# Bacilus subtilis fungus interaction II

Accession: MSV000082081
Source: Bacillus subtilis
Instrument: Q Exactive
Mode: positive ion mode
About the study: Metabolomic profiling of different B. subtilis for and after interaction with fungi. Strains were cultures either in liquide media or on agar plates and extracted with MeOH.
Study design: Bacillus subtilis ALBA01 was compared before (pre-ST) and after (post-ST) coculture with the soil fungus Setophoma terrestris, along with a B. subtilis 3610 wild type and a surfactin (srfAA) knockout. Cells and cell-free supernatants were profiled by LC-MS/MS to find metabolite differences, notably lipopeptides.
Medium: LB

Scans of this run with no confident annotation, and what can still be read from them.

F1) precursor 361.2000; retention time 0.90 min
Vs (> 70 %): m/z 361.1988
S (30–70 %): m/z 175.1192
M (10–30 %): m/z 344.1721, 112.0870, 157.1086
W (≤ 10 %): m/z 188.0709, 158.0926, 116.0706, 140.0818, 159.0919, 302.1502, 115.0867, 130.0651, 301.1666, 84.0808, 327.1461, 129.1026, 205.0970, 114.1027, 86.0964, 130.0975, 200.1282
[M+H]+ of C17H24N6O3; a weak lead is N=C(N)NCCCC(N)C(=O)NC(Cc1c[nH]c2ccccc12)C(=O)O or something close to it. Class: Carboxylic acids and derivatives.
Possible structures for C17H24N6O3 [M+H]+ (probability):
N=C(N)NCCCC(N)C(=O)NC(Cc1c[nH]c2ccccc12)C(=O)O (0.57)
NC(N)=NCCCC(N)C(=O)OC(=O)C(N)Cc1c[nH]c2ccccc12 (0.05)
other (0.38)
Peaks:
84.0808 = C5H10N+
86.0964 = C5H12N+
112.0870 = C5H10N3+
114.1027 = C5H12N3+
115.0867 = C5H11N2O+
116.0706 = C5H10NO2+
129.1026 = C6H13N2O+
130.0651 = C9H8N+
130.0975 = C5H12N3O+
140.0818 = C6H10N3O+
157.1086 = C6H13N4O+
158.0926 = C6H12N3O2+
159.0919 = C10H11N2+
175.1192 = C6H15N4O2+
188.0709 = C11H10NO2+
200.1282 = C10H18NO3+
205.0970 = C11H13N2O2+
301.1666 = C16H21N4O2+ loss of CH4N2O
302.1502 = C16H20N3O3+ loss of CH5N3
344.1721 = C17H22N5O3+ loss of NH3
361.1988 = precursor

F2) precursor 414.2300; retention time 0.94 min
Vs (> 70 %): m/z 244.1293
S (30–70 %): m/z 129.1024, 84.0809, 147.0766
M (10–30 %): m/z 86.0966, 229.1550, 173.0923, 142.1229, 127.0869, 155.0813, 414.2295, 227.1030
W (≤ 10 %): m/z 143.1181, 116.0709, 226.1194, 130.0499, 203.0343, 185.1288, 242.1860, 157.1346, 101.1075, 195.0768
Fragments with one fitting formula: 173.0923 C7H13N2O3+, 155.0813 C7H11N2O2+, 147.0766 C5H11N2O3+, 143.1181 C7H15N2O+, 142.1229 C8H16NO+, 130.0499 C5H8NO3+, 129.1024 C6H13N2O+, 127.0869 C6H11N2O+, 116.0709 C5H10NO2+, 86.0966 C5H12N+, 84.0809 C5H10N+.

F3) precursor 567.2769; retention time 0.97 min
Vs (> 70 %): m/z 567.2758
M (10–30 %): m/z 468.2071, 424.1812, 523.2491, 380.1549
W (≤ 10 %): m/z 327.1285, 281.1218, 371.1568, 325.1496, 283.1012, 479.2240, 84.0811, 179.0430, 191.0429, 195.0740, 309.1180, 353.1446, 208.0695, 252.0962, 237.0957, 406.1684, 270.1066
Ion C23H40N6NaO9+, likely [M+Na]+ of C23H40N6O9; structure open.
Possible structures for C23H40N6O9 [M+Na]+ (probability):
CC(C)C(NC(=O)C1CCCN1C(=O)C(NC(=O)C(CCC(N)=O)NC(=O)C(N)C(C)O)C(C)O)C(=O)O (in silico) (0.18)
other (0.82)
Peaks:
84.0811 = C5H10N+
179.0430 = C6H8N2NaO3+
191.0429 = C7H8N2NaO3+
195.0740 = C7H12N2NaO3+
208.0695 = C7H11N3NaO3+
237.0957 = C8H14N4NaO3+
252.0962 = C9H15N3NaO4+
270.1066 = C9H17N3NaO5+
283.1012 = C9H16N4NaO5+
327.1285 = C11H20N4NaO6+
353.1446 = C13H22N4NaO6+
371.1568 = C15H23N4O7+
380.1549 = C14H23N5NaO6+
424.1812 = C16H27N5NaO7+
468.2071 = C18H31N5NaO8+ loss of C5H9NO
523.2491 = C21H36N6NaO8+ loss of C2H4O
567.2758 = precursor

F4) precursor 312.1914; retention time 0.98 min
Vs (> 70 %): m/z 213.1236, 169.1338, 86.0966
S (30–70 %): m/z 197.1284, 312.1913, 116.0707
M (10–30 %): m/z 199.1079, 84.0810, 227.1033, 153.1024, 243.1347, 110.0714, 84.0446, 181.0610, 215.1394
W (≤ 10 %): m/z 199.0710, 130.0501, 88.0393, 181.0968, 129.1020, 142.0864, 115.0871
Ion C15H26N3O4+, likely [M+H]+ of C15H25N3O4; structure open.
Peaks:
84.0446 = C4H6NO+
84.0810 = C5H10N+
86.0966 = C5H12N+
88.0393 = C3H6NO2+
110.0714 = C5H8N3+
115.0871 = C5H11N2O+
116.0707 = C5H10NO2+
129.1020 = C6H13N2O+
130.0501 = C5H8NO3+
142.0864 = C7H12NO2+
153.1024 = C8H13N2O+
169.1338 = C9H17N2O+
181.0610 = C8H9N2O3+
181.0968 = C9H13N2O2+
197.1284 = C10H17N2O2+
199.0710 = C8H11N2O4+
199.1079 = C9H15N2O3+
213.1236 = C10H17N2O3+ loss of C5H9NO
215.1394 = C10H19N2O3+ loss of C5H7NO
227.1033 = C10H15N2O4+ loss of C5H11N
243.1347 = C11H19N2O4+ loss of C4H7N
312.1913 = precursor

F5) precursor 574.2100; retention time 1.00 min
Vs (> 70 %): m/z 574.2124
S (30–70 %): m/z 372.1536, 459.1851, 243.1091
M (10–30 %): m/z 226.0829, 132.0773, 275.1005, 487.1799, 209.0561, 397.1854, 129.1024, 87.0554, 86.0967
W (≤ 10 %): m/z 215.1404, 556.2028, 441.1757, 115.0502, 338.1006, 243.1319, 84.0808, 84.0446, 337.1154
Fragments with one fitting formula: 129.1024 C6H13N2O+, 115.0502 C4H7N2O2+, 87.0554 C3H7N2O+, 86.0967 C5H12N+, 84.0808 C5H10N+, 84.0446 C4H6NO+.

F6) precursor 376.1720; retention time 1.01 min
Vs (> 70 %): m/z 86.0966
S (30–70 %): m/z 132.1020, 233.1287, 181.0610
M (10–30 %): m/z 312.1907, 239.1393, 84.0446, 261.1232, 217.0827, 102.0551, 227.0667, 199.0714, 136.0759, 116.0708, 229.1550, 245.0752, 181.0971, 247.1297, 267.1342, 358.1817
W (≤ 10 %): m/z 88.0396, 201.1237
Ion C15H26N3O8+, likely [M+H]+ of C15H25N3O8; structure open.
Peaks:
84.0446 = C4H6NO+
86.0966 = C5H12N+
88.0396 = C3H6NO2+
102.0551 = C4H8NO2+
116.0708 = C5H10NO2+
132.1020 = C6H14NO2+
136.0759 = C8H10NO+
181.0610 = C8H9N2O3+
181.0971 = C9H13N2O2+
199.0714 = C8H11N2O4+
201.1237 = C9H17N2O3+
217.0827 = C8H13N2O5+
227.0667 = C9H11N2O5+
229.1550 = C11H21N2O3+
233.1287 = C13H17N2O2+
239.1393 = C12H19N2O3+
247.1297 = C10H19N2O5+
261.1232 = C14H17N2O3+
267.1342 = C13H19N2O4+

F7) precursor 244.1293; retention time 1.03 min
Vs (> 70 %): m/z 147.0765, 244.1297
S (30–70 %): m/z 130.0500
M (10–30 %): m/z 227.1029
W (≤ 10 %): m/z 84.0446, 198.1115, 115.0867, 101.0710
[M+H]+ of C10H17N3O4; a weak lead is Pro-Gln, NC(=O)CCC(NC(=O)C1CCCN1)C(=O)O or something close to it. Class: Carboxylic acids and derivatives.
Possible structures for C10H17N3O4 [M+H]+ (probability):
Pro-Gln, NC(=O)CCC(NC(=O)C1CCCN1)C(=O)O (0.67)
other (0.33)
Peaks:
84.0446 = C4H6NO+
115.0867 = C5H11N2O+
130.0500 = C5H8NO3+
147.0765 = C5H11N2O3+ loss of C5H7NO
227.1029 = C10H15N2O4+ loss of NH3
244.1297 = precursor

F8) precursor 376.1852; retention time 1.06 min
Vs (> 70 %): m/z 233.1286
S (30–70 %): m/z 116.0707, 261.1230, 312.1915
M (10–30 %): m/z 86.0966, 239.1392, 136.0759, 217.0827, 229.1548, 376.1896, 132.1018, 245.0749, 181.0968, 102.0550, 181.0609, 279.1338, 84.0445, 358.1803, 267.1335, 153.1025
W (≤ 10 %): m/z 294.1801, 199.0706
Fragments with one fitting formula: 153.1025 C8H13N2O+, 136.0759 C8H10NO+, 132.1018 C6H14NO2+, 116.0707 C5H10NO2+, 102.0550 C4H8NO2+, 86.0966 C5H12N+, 84.0445 C4H6NO+.

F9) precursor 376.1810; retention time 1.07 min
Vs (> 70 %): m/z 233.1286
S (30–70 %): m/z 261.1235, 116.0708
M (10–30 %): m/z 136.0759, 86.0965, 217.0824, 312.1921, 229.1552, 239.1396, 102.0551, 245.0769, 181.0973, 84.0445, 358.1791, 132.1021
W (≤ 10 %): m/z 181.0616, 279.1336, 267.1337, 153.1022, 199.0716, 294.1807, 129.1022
Fragments with one fitting formula: 153.1022 C8H13N2O+, 136.0759 C8H10NO+, 132.1021 C6H14NO2+, 129.1022 C6H13N2O+, 116.0708 C5H10NO2+, 102.0551 C4H8NO2+, 86.0965 C5H12N+, 84.0445 C4H6NO+.

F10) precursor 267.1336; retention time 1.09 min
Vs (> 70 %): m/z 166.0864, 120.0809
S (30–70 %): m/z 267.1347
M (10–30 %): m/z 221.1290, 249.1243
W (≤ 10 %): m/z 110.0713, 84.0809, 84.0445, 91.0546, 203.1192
Likely H-Thr-Phe-OH, CC(O)C(N)C(=O)NC(Cc1ccccc1)C(=O)O or a close isomer (C13H18N2O4, [M+H]+). Class: Carboxylic acids and derivatives.
Possible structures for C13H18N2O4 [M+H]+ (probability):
H-Thr-Phe-OH, CC(O)C(N)C(=O)NC(Cc1ccccc1)C(=O)O (0.86)
other (0.14)
Peaks:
84.0809 = C5H10N+
120.0809 = C8H10N+
166.0864 = C9H12NO2+
221.1290 = C12H17N2O2+ loss of CH2O2
249.1243 = C13H17N2O3+ loss of H2O
267.1347 = precursor

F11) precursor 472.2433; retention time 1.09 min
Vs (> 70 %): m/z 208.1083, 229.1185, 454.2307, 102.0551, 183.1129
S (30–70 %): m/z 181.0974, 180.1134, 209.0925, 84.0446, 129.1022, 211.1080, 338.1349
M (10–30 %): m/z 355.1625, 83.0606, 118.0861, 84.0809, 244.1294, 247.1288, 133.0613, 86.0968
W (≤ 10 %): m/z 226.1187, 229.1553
Fragments with one fitting formula: 129.1022 C6H13N2O+, 118.0861 C5H12NO2+, 102.0551 C4H8NO2+, 86.0968 C5H12N+, 84.0809 C5H10N+, 84.0446 C4H6NO+, 83.0606 C4H7N2+.

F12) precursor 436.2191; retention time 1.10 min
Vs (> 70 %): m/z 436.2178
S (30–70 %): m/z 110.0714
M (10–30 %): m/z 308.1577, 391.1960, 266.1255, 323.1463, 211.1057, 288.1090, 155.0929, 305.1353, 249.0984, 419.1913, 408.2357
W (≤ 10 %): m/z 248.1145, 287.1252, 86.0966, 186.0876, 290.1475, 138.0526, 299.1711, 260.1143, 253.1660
Fragments with one fitting formula: 155.0929 C6H11N4O+, 110.0714 C5H8N3+, 86.0966 C5H12N+.

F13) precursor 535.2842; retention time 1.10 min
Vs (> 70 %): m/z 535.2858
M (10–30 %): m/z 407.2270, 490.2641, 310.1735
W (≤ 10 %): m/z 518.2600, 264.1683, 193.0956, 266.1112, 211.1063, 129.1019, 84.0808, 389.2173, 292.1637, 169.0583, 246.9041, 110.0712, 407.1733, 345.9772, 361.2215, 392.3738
Best ion formula, uncertain: C23H40N6NaO7+.
Peaks:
84.0808 = C5H10N+
110.0712 = C5H8N3+
129.1019 = C6H13N2O+
169.0583 = C5H10N2NaO3+
193.0956 = C8H14N2NaO2+
211.1063 = C8H16N2NaO3+
264.1683 = C12H23N3NaO2+
266.1112 = C10H17N3NaO4+
292.1637 = C13H23N3NaO3+
389.2173 = C18H30N4NaO4+
407.2270 = C18H32N4NaO5+
490.2641 = C22H37N5NaO6+ loss of CH3NO
518.2600 = C23H37N5NaO7+ loss of NH3
535.2858 = precursor

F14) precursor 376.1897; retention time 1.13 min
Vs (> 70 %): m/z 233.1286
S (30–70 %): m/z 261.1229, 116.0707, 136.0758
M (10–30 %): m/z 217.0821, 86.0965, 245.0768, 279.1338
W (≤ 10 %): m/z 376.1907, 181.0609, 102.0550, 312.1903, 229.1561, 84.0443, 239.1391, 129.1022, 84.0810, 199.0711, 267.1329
Candidate ion formulas, none certain: C16H30N3O5S+ 0.55. Top candidate: [M+H]+ of C16H29N3O5S. Assuming C16H30N3O5S+: peaks explained: 279.1338 C14H19N2O4+, 261.1229 C14H17N2O3+, 239.1391 C12H19N2O3+, 233.1286 C13H17N2O2+, 217.0821 C8H13N2O5+, 199.0711 C8H11N2O4+, 181.0609 C8H9N2O3+, 136.0758 C8H10NO+, 129.1022 C6H13N2O+, 116.0707 C5H10NO2+, 102.0550 C4H8NO2+, 86.0965 C5H12N+, 84.0810 C5H10N+, 84.0443 C4H6NO+.

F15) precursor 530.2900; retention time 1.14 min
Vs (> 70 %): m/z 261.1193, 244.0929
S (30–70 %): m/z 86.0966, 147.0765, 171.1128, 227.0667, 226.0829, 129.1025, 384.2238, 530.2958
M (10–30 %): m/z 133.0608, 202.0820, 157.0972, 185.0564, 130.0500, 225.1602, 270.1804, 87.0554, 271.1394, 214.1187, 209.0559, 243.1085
Candidate ion formulas, none certain: C25H44N3O7S+ 0.46. Fragments with one fitting formula: 171.1128 C8H15N2O2+, 157.0972 C7H13N2O2+, 147.0765 C5H11N2O3+, 130.0500 C5H8NO3+, 129.1025 C6H13N2O+, 87.0554 C3H7N2O+, 86.0966 C5H12N+.

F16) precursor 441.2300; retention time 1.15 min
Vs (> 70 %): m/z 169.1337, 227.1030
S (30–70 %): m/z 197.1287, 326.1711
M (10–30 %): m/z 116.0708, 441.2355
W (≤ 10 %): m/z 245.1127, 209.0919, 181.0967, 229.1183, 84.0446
Fragments with one fitting formula: 169.1337 C9H17N2O+, 116.0708 C5H10NO2+.

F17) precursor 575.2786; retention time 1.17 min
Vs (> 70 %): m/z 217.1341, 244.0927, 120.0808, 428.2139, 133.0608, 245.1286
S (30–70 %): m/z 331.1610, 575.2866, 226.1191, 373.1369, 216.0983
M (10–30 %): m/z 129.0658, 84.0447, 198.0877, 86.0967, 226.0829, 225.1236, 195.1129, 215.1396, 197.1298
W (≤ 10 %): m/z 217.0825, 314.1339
Fragments with one fitting formula: 129.0658 C5H9N2O2+, 120.0808 C8H10N+, 86.0967 C5H12N+, 84.0447 C4H6NO+.

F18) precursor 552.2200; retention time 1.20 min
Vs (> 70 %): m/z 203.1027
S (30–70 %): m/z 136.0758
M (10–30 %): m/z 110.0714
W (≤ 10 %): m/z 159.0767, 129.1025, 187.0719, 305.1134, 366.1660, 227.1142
Candidate ion formulas, none certain: C25H34N3O11+ 0.26. Fragments with one fitting formula: 159.0767 C6H11N2O3+, 136.0758 C8H10NO+, 110.0714 C5H8N3+.

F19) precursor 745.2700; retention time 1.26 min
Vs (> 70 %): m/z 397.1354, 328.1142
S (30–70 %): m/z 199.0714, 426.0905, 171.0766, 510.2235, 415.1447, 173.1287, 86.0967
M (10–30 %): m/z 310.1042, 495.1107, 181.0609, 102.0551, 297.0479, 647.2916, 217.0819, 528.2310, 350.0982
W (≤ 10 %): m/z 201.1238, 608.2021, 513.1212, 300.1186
Mass differences fit H3PO4 to 647.2916. Fragments with one fitting formula: 173.1287 C8H17N2O2+, 171.0766 C7H11N2O3+, 102.0551 C4H8NO2+, 86.0967 C5H12N+.

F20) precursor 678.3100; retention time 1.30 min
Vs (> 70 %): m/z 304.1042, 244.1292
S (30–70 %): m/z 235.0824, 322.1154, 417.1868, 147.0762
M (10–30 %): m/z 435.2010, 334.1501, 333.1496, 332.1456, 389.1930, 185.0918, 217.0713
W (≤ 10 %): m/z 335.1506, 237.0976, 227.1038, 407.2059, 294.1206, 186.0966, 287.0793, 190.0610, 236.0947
Fragments with one fitting formula: 147.0762 C5H11N2O3+.

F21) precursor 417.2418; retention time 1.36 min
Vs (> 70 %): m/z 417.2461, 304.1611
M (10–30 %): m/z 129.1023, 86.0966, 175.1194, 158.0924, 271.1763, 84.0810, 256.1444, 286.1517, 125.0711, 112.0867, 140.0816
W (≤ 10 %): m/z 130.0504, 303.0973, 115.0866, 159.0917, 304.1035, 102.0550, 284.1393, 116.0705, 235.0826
Fragments with one fitting formula: 159.0917 C10H11N2+, 158.0924 C6H12N3O2+, 140.0816 C6H10N3O+, 130.0504 C5H8NO3+, 129.1023 C6H13N2O+, 125.0711 C6H9N2O+, 116.0705 C5H10NO2+, 115.0866 C5H11N2O+, 112.0867 C5H10N3+, 102.0550 C4H8NO2+, 86.0966 C5H12N+, 84.0810 C5H10N+.

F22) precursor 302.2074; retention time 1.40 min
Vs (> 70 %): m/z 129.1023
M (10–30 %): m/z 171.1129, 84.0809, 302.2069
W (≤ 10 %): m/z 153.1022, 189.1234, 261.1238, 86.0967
Ion C14H28N3O4+, likely [M+H]+ of C14H27N3O4; structure open. Class: Carboxylic acids and derivatives.
Possible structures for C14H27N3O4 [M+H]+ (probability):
CC(=O)NC(CCCCN)C(=O)NC(CC(C)C)C(=O)O (in silico) (0.08)
CCC(C)C(NC(=O)C(CCCCN)NC(C)=O)C(=O)O (in silico) (0.03)
other (0.89)
Peaks:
84.0809 = C5H10N+
129.1023 = C6H13N2O+
153.1022 = C8H13N2O+
171.1129 = C8H15N2O2+
189.1234 = C8H17N2O3+
302.2069 = precursor
